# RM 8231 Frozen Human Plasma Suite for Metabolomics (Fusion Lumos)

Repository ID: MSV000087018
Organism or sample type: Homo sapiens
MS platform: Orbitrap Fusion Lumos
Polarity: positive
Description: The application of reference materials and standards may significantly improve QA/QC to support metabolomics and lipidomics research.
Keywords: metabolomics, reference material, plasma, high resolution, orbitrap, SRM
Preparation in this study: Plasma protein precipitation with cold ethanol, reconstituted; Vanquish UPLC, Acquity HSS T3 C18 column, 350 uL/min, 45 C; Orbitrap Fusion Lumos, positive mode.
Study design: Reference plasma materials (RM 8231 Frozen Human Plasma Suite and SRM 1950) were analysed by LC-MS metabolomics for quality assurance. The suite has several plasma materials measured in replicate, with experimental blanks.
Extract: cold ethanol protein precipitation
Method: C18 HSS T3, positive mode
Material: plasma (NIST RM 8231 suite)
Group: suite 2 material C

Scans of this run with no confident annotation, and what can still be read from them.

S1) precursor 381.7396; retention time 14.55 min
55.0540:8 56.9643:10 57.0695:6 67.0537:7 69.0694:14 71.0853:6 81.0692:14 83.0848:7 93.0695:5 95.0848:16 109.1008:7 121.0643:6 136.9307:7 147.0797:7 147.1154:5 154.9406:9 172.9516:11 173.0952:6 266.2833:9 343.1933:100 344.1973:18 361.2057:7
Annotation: Small ions: 147.1154 C11H15+, 121.0643 C8H9O+, 109.1008 C8H13+, 95.0848 C7H11+, 83.0848 C6H11+, 81.0692 C6H9+, 71.0853 C5H11+, 69.0694 C5H9+, 67.0537 C5H7+, 57.0695 C4H9+, 55.0540 C4H7+.

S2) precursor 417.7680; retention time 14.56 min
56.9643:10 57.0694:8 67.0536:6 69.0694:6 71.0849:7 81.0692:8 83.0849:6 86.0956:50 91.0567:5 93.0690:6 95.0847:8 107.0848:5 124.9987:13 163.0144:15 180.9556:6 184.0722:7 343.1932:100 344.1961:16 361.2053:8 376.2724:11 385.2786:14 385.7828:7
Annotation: Small ions: 95.0847 C7H11+, 93.0690 C7H9+, 86.0956 C5H12N+, 83.0849 C6H11+, 81.0692 C6H9+, 71.0849 C5H11+, 69.0694 C5H9+, 67.0536 C5H7+, 57.0694 C4H9+.

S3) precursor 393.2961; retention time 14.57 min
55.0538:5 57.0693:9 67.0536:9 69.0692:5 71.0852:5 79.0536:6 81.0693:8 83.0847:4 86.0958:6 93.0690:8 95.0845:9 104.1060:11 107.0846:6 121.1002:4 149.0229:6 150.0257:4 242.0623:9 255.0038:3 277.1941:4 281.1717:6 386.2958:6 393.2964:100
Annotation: Small ions: 121.1002 C9H13+, 107.0846 C8H11+, 104.1060 C5H14NO+, 95.0845 C7H11+, 93.0690 C7H9+, 86.0958 C5H12N+, 83.0847 C6H11+, 81.0693 C6H9+, 79.0536 C6H7+, 71.0852 C5H11+, 69.0692 C5H9+, 67.0536 C5H7+, 57.0693 C4H9+, 55.0538 C4H7+. Possible markers: 104.1060 (choline), 86.0958 (leucine or isoleucine immonium).

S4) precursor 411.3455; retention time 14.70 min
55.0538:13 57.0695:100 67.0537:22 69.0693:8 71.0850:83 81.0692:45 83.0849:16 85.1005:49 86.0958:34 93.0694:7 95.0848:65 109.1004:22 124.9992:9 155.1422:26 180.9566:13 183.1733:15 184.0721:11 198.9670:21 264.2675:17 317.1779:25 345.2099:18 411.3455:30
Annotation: Small ions: 155.1422 C10H19O+, 109.1004 C8H13+, 95.0848 C7H11+, 93.0694 C7H9+, 86.0958 C5H12N+, 85.1005 C6H13+, 83.0849 C6H11+, 81.0692 C6H9+, 71.0850 C5H11+, 69.0693 C5H9+, 67.0537 C5H7+, 57.0695 C4H9+, 55.0538 C4H7+.

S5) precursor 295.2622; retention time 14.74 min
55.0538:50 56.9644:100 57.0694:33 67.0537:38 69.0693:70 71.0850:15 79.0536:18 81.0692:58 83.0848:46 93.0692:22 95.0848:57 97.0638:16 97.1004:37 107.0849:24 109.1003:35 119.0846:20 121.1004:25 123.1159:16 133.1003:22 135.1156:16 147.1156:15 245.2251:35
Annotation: The ion is C19H35O2+. Class: Fatty Acyls.
Peak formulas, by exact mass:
55.0538: C4H7+
57.0694: C4H9+
67.0537: C5H7+
69.0693: C5H9+
71.0850: C5H11+
79.0536: C6H7+
81.0692: C6H9+
83.0848: C6H11+
93.0692: C7H9+
95.0848: C7H11+
97.0638: C6H9O+
97.1004: C7H13+
107.0849: C8H11+
109.1003: C8H13+
119.0846: C9H11+
121.1004: C9H13+
123.1159: C9H15+
133.1003: C10H13+
135.1156: C10H15+
147.1156: C11H15+
245.2251: C18H29+ (loss of CH6O2)

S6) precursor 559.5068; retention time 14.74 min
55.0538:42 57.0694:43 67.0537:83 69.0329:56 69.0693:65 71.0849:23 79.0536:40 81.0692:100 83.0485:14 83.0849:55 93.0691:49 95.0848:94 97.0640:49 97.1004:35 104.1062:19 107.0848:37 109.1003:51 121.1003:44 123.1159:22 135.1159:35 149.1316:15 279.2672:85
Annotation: Ion formula probably C37H67O3+.
Peak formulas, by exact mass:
55.0538: C4H7+
57.0694: C4H9+
67.0537: C5H7+
69.0329: C4H5O+
69.0693: C5H9+
71.0849: C5H11+
79.0536: C6H7+
81.0692: C6H9+
83.0485: C5H7O+
83.0849: C6H11+
93.0691: C7H9+
95.0848: C7H11+
97.0640: C6H9O+
97.1004: C7H13+
107.0848: C8H11+
109.1003: C8H13+
121.1003: C9H13+
123.1159: C9H15+
135.1159: C10H15+
149.1316: C11H17+
279.2672: C19H35O+

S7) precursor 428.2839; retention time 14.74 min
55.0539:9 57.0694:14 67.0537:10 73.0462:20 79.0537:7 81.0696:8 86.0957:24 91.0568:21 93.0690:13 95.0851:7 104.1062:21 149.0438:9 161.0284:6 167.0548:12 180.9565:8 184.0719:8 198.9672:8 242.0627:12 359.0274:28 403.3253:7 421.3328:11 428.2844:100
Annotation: Small ions: 167.0548 C6H7N4O2+, 149.0438 C5H9O5+, 104.1062 C5H14NO+, 95.0851 C7H11+, 93.0690 C7H9+, 86.0957 C5H12N+, 81.0696 C6H9+, 79.0537 C6H7+, 67.0537 C5H7+, 57.0694 C4H9+, 55.0539 C4H7+. Possible markers: 104.1062 (choline).

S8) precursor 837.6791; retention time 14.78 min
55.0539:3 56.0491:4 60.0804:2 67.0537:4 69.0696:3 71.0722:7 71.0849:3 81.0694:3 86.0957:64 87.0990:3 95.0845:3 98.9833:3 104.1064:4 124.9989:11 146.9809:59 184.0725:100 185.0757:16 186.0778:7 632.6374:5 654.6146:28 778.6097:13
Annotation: Ion formula probably C47H95N2NaO6P+.
Peak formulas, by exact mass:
86.0957: C5H12N+
104.1064: C5H14NO+
146.9809: C2H5NaO4P+
654.6146: C44H80NO2+

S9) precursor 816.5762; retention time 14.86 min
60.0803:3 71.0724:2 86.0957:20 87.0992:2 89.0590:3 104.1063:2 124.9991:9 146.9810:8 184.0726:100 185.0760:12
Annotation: Ion formula probably C44H83NO10P+. Class: Glycerophospholipids.
Peak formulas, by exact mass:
86.0957: C5H12N+
124.9991: C2H6O4P+
184.0726: C5H15NO4P+

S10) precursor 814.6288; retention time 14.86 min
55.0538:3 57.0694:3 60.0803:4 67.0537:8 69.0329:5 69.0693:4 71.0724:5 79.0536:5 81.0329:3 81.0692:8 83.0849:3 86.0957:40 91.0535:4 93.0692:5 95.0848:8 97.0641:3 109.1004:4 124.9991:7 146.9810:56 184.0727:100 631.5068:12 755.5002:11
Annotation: C46H89NO8P+; most likely C46H88NO8P as [M+H]+. No structure assigned.
Peak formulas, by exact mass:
67.0537: C5H7+
69.0329: C4H5O+
69.0693: C5H9+
79.0536: C6H7+
81.0692: C6H9+
86.0957: C5H12N+
91.0535: C7H7+
93.0692: C7H9+
95.0848: C7H11+
124.9991: C2H6O4P+
184.0727: C5H15NO4P+

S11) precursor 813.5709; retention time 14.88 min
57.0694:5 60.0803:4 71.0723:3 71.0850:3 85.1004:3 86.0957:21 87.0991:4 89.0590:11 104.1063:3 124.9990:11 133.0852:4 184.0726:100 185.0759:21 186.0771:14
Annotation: Ion formula probably C42H83N2NaO9P+. Another ion of the same compound would help confirm this.
Peak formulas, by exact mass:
57.0694: C4H9+
86.0957: C5H12N+

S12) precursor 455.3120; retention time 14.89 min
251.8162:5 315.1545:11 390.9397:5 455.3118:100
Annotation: [M+Na]+ of C27H44O4; a weak lead is CCCCCCCCCCOC(=O)c1ccccc1C(=O)OCCC(C)CC(C)(C)C or something close to it. Another ion of the same compound would help confirm this.
Peak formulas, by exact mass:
315.1545: C17H24NaO4+
455.3118: C27H44NaO4+ precursor

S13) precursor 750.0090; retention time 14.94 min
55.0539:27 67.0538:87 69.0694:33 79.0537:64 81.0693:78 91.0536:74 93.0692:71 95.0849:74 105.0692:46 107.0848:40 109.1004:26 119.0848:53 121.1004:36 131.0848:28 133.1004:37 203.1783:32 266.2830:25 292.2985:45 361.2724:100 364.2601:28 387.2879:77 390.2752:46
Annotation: Small ions: 133.1004 C10H13+, 131.0848 C10H11+, 121.1004 C9H13+, 119.0848 C9H11+, 109.1004 C8H13+, 107.0848 C8H11+, 105.0692 C8H9+, 95.0849 C7H11+, 93.0692 C7H9+, 91.0536 C7H7+, 81.0693 C6H9+, 79.0537 C6H7+, 69.0694 C5H9+, 67.0538 C5H7+, 55.0539 C4H7+. Possible markers: 91.0536 (benzyl or tropylium).

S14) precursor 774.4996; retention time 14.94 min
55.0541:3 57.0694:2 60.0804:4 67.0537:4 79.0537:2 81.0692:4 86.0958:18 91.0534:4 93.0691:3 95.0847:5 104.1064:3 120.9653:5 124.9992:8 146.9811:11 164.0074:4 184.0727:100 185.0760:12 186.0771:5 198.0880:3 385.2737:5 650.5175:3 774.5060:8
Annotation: Ion formula probably C42H74NNaO8P+. Another ion of the same compound would help confirm this.
Peak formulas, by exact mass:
81.0692: C6H9+
86.0958: C5H12N+
91.0534: C7H7+
95.0847: C7H11+
146.9811: C2H5NaO4P+
774.5060: C42H74NNaO8P+ precursor

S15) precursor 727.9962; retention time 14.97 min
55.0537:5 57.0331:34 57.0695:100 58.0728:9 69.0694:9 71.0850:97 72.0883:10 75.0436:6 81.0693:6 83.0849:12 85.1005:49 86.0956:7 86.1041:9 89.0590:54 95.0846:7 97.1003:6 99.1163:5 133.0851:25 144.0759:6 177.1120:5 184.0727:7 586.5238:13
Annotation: Small ions: 144.0759 C5H10N3O2+, 133.0851 C6H13O3+, 99.1163 C7H15+, 97.1003 C7H13+, 95.0846 C7H11+, 89.0590 C4H9O2+, 86.0956 C5H12N+, 85.1005 C6H13+, 83.0849 C6H11+, 81.0693 C6H9+, 75.0436 C3H7O2+, 71.0850 C5H11+, 69.0694 C5H9+, 57.0695 C4H9+, 57.0331 C3H5O+, 55.0537 C4H7+. Possible markers: 133.0851 (polyethylene glycol unit), 89.0590 (polyethylene glycol unit).
